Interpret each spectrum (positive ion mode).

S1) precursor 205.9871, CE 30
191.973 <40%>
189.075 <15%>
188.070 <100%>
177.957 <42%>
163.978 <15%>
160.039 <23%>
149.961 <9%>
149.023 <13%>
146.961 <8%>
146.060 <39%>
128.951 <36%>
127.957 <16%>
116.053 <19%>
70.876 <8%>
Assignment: Reads as iron adduct ion (FeC5H10O5+). Eluted at 5.5 min.

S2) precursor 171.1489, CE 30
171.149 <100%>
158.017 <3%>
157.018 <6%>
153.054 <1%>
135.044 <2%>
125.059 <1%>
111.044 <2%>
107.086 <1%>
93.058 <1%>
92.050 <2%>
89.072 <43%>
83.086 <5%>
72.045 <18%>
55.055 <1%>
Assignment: [M+H]+ of C9H18N2O; best candidate, uncertain: 3-Cyclohexyl-1,1-dimethylurea, CN(C)C(=O)NC1CCCCC1. Eluted at 5.5 min.
Structure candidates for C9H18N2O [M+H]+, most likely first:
  3-Cyclohexyl-1,1-dimethylurea, CN(C)C(=O)NC1CCCCC1: 0.64
  not listed: 0.36
Peaks:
  72.045 C3H6NO+ (loss of C6H13N)
  83.086 C6H11+ (loss of C3H8N2O)
  89.072 C3H9N2O+ (loss of C6H10)
  171.149 precursor

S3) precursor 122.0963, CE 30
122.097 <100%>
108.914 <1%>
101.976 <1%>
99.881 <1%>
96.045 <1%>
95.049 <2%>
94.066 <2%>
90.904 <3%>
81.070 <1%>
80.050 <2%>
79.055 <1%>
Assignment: Composition C8H12N+; not identified further. Eluted at 5.5 min.

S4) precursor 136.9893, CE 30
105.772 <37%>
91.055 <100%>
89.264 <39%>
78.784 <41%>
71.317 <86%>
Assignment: Reads as iron adduct ion (FeC2H9O3+). This scan alone may not settle the call. Eluted at 5.6 min.

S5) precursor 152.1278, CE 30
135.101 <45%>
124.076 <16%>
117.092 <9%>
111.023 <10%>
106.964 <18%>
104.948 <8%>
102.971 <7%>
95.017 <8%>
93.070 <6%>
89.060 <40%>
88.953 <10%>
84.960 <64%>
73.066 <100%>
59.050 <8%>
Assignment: [M+NH4]+ of C6H14O3; best candidate, uncertain: 2-(2-Ethoxyethoxy)ethanol, CCOCCOCCO. Eluted at 5.5 min.
Structure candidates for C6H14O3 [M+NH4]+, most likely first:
  2-(2-Ethoxyethoxy)ethanol, CCOCCOCCO: 0.59
  not listed: 0.41
Peaks:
  59.050 C3H7O+ (loss of C3H11NO2)
  73.066 C4H9O+ (loss of C2H9NO2)
  89.060 C4H9O2+ (loss of C2H9NO)
  117.092 C6H13O2+ (loss of H2O + NH3)
  135.101 C6H15O3+ (loss of NH3)

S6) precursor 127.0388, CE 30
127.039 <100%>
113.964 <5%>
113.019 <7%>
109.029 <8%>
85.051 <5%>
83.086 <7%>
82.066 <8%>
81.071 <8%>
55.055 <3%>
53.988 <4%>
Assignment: Tentative composition C6H7O3+. This scan alone may not settle the call. Eluted at 5.5 min.

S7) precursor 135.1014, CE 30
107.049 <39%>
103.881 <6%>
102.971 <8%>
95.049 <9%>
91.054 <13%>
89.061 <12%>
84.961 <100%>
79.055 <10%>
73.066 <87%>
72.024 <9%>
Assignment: Composition C6H15O3+; not identified further. This scan alone may not settle the call. Eluted at 5.5 min.

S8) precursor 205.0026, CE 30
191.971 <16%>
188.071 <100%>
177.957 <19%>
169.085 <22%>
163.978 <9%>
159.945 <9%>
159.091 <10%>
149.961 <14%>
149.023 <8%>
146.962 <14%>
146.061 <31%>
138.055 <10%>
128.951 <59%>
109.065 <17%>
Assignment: Reads as iron adduct ion (FeC5H11NO4+). Eluted at 5.5 min.

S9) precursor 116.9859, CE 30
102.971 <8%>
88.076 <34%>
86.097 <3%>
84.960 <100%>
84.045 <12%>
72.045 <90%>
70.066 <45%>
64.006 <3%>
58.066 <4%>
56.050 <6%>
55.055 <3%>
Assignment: Losses from the precursor: CH4O to 84.960. No confident formula. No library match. Eluted at 5.5 min.

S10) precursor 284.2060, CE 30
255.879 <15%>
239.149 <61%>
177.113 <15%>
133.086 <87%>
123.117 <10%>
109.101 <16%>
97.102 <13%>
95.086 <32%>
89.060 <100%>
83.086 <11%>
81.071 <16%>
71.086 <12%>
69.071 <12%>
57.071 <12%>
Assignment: Ion C12H30NO6+, likely [M+NH4]+ of C12H26O6; structure open. Eluted at 5.5 min.
Peaks:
  57.071 C4H9+
  69.071 C5H9+
  71.086 C5H11+
  81.071 C6H9+
  83.086 C6H11+
  89.060 C4H9O2+
  95.086 C7H11+
  97.102 C7H13+
  109.101 C8H13+
  123.117 C9H15+
  133.086 C6H13O3+
  239.149 C10H23O6+ (loss of C2H7N)

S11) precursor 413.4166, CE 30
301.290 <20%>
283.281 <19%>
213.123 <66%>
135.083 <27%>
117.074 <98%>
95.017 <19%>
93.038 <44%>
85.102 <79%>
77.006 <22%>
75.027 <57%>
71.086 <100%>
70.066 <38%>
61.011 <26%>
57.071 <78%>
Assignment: Small ions: 85.102 C6H13+, 70.066 C4H8N+. Often a marker: 70.066 (proline immonium); isomers are possible. No confident formula. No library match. Eluted at 5.5 min.

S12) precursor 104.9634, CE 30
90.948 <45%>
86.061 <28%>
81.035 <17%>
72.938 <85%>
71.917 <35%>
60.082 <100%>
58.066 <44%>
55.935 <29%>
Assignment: Reads as iron adduct ion (FeCH5O2+). Eluted at 5.5 min.

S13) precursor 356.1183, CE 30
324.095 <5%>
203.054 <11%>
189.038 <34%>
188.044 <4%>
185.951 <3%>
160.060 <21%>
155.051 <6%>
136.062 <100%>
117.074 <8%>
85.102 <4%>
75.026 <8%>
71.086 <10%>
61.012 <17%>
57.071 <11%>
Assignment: Small ions: 136.062 C5H6N5+, 57.071 C4H9+. Often a marker: 136.062 (protonated adenine); isomers are possible. No confident formula. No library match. Eluted at 5.4 min.

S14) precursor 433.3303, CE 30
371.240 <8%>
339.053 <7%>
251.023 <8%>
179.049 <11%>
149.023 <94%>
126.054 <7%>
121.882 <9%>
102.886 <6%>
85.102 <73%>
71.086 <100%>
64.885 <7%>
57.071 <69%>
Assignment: Ion C27H45O4+, likely [M+H]+ of C27H44O4; structure open. Eluted at 5.4 min.
Structure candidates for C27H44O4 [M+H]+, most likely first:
  CC(C)CCCCCCCOC(=O)c1ccccc1C(=O)OCCCCCCC(C)C: 0.14
  2-O-decyl 1-O-nonyl benzene-1,2-dicarboxylate, CCCCCCCCCCOC(=O)c1ccccc1C(=O)OCCCCCCCCC: 0.09
  not listed: 0.77
Peaks:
  57.071 C4H9+
  71.086 C5H11+
  85.102 C6H13+
  149.023 C8H5O3+

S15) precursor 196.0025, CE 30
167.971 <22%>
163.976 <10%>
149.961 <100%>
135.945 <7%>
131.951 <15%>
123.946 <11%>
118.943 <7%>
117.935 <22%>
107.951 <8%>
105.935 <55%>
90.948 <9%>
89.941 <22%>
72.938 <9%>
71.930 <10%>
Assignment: Likely inorganic or metal-containing ion. Eluted at 5.5 min.

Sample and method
Sample origin: Homo sapiens
Instrument: Agilent 6545 QTOF
Strain: MDA-MB-231
Material: breast cancer cells
Genotype: control (empty vector)
Extract: 80% methanol
This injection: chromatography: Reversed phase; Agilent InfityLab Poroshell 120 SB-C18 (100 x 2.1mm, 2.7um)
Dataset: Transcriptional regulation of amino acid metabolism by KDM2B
